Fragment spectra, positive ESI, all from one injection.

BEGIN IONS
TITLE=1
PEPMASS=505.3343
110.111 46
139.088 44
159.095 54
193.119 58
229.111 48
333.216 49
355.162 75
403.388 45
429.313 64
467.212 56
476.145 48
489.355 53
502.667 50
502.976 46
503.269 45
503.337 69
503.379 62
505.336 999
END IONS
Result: Tentative composition C24H50NaO9+. This ion alone may not settle the call. It comes off at 4.2 min.

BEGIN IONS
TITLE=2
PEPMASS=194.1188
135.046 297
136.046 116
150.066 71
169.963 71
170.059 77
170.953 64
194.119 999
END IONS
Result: Composition C11H16NO2+; not identified further. This scan alone may not settle the call. It comes off at 4.3 min.

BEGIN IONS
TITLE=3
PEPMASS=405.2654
90.918 82
119.088 84
121.062 159
145.100 84 C11H13+
161.095 171 C11H13O+
169.102 121 C13H13+
209.134 161 C16H17+
235.169 105 C15H23O2+
273.145 82
323.240 161 C23H31O+ (CH6O4 lost)
333.220 257 C24H29O+ (H8O4 lost)
334.224 107
351.240 209
354.228 125
369.244 999 C24H33O3+ (2 H2O lost)
370.242 157
371.259 98
387.251 157 C24H35O4+ (H2O lost)
END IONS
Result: Ion C24H37O5+, likely [M+H]+ of C24H36O5; structure open. Confidence 0.74. It comes off at 4.3 min.
Candidates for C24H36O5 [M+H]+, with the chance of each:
  7alpha,12alpha-dihydroxy-3-oxochol-4-en-24-oate, CC(CCC(=O)O)C1CCC2C3C(O)CC4=CC(=O)CCC4(C)C3CC(O)C12C (22%)
  3alpha,12alpha-Dihydroxy-6-oxo-5beta-chol-7-en-24-oic Acid, CC(CCC(=O)O)C1CCC2C3=CC(=O)C4CC(O)CCC4(C)C3CC(O)C21C (8%)
  6beta,12alpha-Dihydroxy-3-oxochol-4-en-24-oic Acid, CC(CCC(=O)O)C1CCC2C3CC(O)C4=CC(=O)CCC4(C)C3CC(O)C12C (6%)
  7beta-hydroxy-3,12-dioxo-5beta-cholan-24-oate, CC(CCC(=O)O)C1CCC2C3C(O)CC4CC(=O)CCC4(C)C3CC(=O)C12C (6%)
  other (58%)

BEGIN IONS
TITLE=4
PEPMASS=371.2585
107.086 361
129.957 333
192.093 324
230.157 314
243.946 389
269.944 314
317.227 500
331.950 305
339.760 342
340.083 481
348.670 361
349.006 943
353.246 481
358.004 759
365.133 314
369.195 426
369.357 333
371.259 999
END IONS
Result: Composition C24H35O3+; not identified further. This scan alone may not settle the call. Some main peaks are unassigned, so the spectrum may be mixed. It comes off at 4.4 min.

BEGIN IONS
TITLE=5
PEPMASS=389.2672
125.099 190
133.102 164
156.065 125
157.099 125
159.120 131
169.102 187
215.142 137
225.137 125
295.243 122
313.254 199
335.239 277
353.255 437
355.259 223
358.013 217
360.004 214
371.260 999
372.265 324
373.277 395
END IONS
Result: Composition C24H37O4+; not identified further. This scan alone may not settle the call. It comes off at 4.4 min.

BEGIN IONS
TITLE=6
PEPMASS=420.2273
130.066 145 C9H8N+
166.084 95
221.109 95 C15H13N2+
262.056 64
291.173 170
295.052 64
295.144 999 C18H19N2O2+
296.148 205
297.154 77
331.220 79 C23H27N2+ (C2H3NO3 lost)
358.977 62
363.291 80
383.294 70
392.944 60
400.289 66
400.477 79
401.242 75
418.206 62
END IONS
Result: Tentative composition C25H30N3O3+. This scan alone may not settle the call. Confidence 0.79. It comes off at 4.4 min.

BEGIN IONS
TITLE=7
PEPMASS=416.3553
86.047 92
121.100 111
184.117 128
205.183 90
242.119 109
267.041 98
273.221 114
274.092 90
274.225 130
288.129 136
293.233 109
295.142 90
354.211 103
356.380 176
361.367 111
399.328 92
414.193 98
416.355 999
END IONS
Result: Composition C27H46NO2+; not identified further. This scan alone may not settle the call. It comes off at 4.4 min.

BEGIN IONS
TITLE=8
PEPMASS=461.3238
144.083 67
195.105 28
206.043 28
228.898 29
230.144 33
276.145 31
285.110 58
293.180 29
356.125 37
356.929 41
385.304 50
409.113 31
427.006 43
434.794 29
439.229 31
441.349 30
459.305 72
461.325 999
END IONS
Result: Tentative composition C28H45O5+. This scan alone may not settle the call. It comes off at 4.4 min.

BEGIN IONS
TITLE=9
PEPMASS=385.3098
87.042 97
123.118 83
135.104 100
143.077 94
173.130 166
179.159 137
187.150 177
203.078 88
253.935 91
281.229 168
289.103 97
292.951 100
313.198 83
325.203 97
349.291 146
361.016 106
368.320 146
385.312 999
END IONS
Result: Tentative composition C26H41O2+. This scan alone may not settle the call. It comes off at 4.5 min.

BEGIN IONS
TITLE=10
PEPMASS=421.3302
127.111 109 C8H15O+
130.104 123
132.924 91
168.102 210
199.152 130
205.158 99 C14H21O+
227.179 165 C17H23+
240.188 85
247.140 93
253.195 109
272.042 91
337.296 85
361.137 101
367.304 99 C26H39O+ (3 H2O lost)
385.312 999 C26H41O2+ (2 H2O lost)
386.305 91
402.340 93
403.318 341 C26H43O3+ (H2O lost)
END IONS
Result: Tentative composition C26H45O4+. Confidence 0.84. It comes off at 4.5 min.
Candidates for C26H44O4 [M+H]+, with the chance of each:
  Obeticholic acid, CCC1C(O)C2C3CCC(C(C)CCC(=O)O)C3(C)CCC2C2(C)CCC(O)CC12 (21%)
  COC(=O)CCC(C)C1CCC2C3C(CCC12C)C1(C)CCC(O)CC1CC3(C)O (7%)
  CCC1(O)CC2CC(O)CCC2(C)C2CCC3(C)C(C(C)CCC(=O)O)CCC3C21 (4%)
  other (68%)

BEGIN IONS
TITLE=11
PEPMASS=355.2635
97.061 34
105.069 115 C8H9+
117.073 54
133.100 320 C10H13+
147.119 35
160.122 35
181.122 42 C11H17O2+
185.136 35
187.109 32
209.159 46
239.178 37 C18H23+
245.155 50 C16H21O2+
247.178 36
271.164 35
312.902 40
317.208 45
330.131 35
355.264 999 precursor
END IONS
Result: Tentative composition C24H35O2+. Confidence 0.56. It comes off at 4.5 min.

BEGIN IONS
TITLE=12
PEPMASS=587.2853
239.116 87
273.118 85 C10H17N4O5+
299.141 807
300.142 253
343.166 750
344.169 127
346.191 97 C22H24N3O+
447.228 83
454.236 115
464.225 111 C31H30NO3+
466.231 121 C26H32N3O5+
523.187 89
523.729 87
558.028 109
559.021 89
578.179 87
585.286 95
587.286 999 precursor
END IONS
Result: Tentative composition C33H39N4O6+. This scan alone may not settle the call. Confidence 0.72. It comes off at 4.5 min.

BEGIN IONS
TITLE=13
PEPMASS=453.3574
135.118 71 C10H15+
145.102 96 C11H13+
147.116 76 C11H15+
199.144 67
201.165 81 C15H21+
229.195 72 C17H25+
253.196 149
271.210 78
281.233 99
295.240 95
363.298 91
381.316 519 C27H41O+ (H8O4 lost)
397.319 73
399.327 999 C27H43O2+ (3 H2O lost)
400.329 309
401.333 73
417.338 284 C27H45O3+ (2 H2O lost)
418.331 94
END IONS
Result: Tentatively 5beta-cholestane-3alpha,7alpha,12alpha,24,26-pentol, CC(CO)C(O)CCC(C)C1CCC2C3C(O)CC4CC(O)CCC4(C)C3CC(O)C12C or a related isomer (C27H48O5, [M+H]+). Confidence 0.64. It comes off at 4.5 min.

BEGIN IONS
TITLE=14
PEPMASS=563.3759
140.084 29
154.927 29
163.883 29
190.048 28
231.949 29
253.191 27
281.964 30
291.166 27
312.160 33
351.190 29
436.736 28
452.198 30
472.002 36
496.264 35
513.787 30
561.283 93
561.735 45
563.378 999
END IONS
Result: Tentative composition C27H56NaO10+. This ion alone may not settle the call. It comes off at 4.6 min.

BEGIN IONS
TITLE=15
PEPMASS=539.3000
85.067 78
162.114 184
213.082 76
321.013 76
403.258 73
410.050 80
416.171 71
433.266 76 C22H41O6S+
441.334 999 C27H46NaO3+ (H2O4S lost)
442.335 232
455.337 76
456.269 90
459.341 198 C27H48NaO4+ (SO3 lost)
478.706 73
491.322 126
509.275 80
525.313 96
537.329 154
END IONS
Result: Tentative composition C27H48NaO7S+. This scan alone may not settle the call. Confidence 0.80. It comes off at 4.6 min.

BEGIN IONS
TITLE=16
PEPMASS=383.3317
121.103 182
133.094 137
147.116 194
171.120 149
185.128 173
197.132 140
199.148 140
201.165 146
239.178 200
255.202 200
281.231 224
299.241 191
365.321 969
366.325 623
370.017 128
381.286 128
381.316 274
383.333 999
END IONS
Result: Tentative composition C27H43O+. It comes off at 4.7 min.

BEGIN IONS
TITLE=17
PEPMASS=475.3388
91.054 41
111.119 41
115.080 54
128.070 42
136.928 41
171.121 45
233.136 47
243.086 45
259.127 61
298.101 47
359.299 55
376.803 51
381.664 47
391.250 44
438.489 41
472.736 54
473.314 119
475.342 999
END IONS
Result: Tentative composition C29H47O5+. This scan alone may not settle the call. It comes off at 4.7 min.

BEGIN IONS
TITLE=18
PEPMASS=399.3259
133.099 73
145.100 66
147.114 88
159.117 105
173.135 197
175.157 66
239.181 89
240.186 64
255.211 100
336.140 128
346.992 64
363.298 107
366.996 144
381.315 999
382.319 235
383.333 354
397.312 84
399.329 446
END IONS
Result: Composition C27H43O2+; not identified further. It comes off at 4.7 min.

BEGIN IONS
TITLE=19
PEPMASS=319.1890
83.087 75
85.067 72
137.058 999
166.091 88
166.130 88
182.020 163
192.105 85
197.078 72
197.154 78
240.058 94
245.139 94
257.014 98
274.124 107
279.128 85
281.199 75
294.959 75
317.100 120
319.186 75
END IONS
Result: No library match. No confident formula. By mass alone: 83.087 C6H11+. It comes off at 4.7 min.

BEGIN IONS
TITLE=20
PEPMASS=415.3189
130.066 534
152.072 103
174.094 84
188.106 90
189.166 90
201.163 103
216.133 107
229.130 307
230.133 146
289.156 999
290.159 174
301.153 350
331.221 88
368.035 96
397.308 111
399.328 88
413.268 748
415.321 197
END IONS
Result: Tentative composition C27H43O3+. This scan alone may not settle the call. Some main peaks are unassigned, so the spectrum may be mixed. It comes off at 4.8 min.

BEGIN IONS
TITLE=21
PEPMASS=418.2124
123.087 53
130.065 999 C9H8N+
131.070 141
173.136 65
187.087 53 C11H11N2O+
201.164 72 C15H21+
213.143 62
229.133 155 C14H17N2O+
230.121 73
261.155 59
272.134 55
281.110 69
289.156 627 C16H21N2O3+
290.160 95
301.156 359
302.157 62
416.253 151
418.216 871 precursor
END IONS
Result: Ion C25H28N3O3+, likely [M+H]+ of C25H27N3O3; structure open. Confidence 0.82. It comes off at 4.8 min.

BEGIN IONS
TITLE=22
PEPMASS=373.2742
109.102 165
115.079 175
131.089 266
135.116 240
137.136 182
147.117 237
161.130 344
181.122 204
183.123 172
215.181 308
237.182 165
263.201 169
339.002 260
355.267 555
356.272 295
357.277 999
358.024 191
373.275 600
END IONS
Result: Tentative composition C24H37O3+. It comes off at 4.8 min.

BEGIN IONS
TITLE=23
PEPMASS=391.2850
131.089 49
133.099 47
145.103 63 C11H13+
147.118 48 C11H15+
159.117 267 C12H15+
161.130 50
193.124 60 C12H17O2+
199.149 99 C15H19+
201.167 59
261.186 51 C17H25O2+
327.264 76
337.252 67 C24H33O+ (3 H2O lost)
355.265 979 C24H35O2+ (2 H2O lost)
356.269 213
360.010 50
373.275 999 C24H37O3+ (H2O lost)
374.275 261
391.285 583 precursor
END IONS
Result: Tentatively cholic acid, CC(CCC(=O)O)C1CCC2C3C(O)CC4CC(O)CCC4(C)C3CC(O)C12C or a related isomer (C24H40O5, [M+H-H2O]+). Confidence 0.57. It comes off at 4.8 min.
Candidates, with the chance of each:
  3beta-Hydroxy-11-oxo-5beta-cholan-24-oic Acid, CC(CCC(=O)O)C1CCC2C3CCC4CC(O)CCC4(C)C3C(=O)CC12C as [M+H]+ (6%)
  cholic acid, CC(CCC(=O)O)C1CCC2C3C(O)CC4CC(O)CCC4(C)C3CC(O)C12C as [M+H-H2O]+ (4%)
  3a,7k-chenodeoxy-cholic-acid, CC(CCC(=O)O)C1CCC2C3C(=O)CC4CC(O)CCC4(C)C3CCC12C as [M+H]+ (4%)
  other (86%)

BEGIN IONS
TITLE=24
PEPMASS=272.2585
107.087 78 C8H11+
155.103 39
183.177 65
216.092 42
224.239 160 C15H30N+ (CH4O2 lost)
235.131 35
236.235 93 C16H30N+ (2 H2O lost)
237.218 36
237.245 70
239.155 35
240.148 31
254.249 999 C16H32NO+ (H2O lost)
255.166 45
255.252 302
256.264 35
262.146 31
272.255 65
END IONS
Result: Ion C16H34NO2+, likely [M+H]+ of C16H33NO2; structure open. This scan alone may not settle the call. Confidence 0.71. It comes off at 4.8 min.

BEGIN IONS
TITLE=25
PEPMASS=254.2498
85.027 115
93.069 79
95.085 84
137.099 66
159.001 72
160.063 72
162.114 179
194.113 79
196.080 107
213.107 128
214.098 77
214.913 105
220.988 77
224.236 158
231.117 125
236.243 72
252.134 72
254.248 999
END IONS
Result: Tentative composition C16H32NO+. This scan alone may not settle the call. It comes off at 4.8 min.

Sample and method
Organism or sample type: Homo sapiens
MS platform: impact
Method: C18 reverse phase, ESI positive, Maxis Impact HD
Material: feces
Clinical group: healthy
Extract: ethanol-water (9:1)
Time: day 18
Dataset: Malawi Legume Study
Tags: Stool, metabolomics
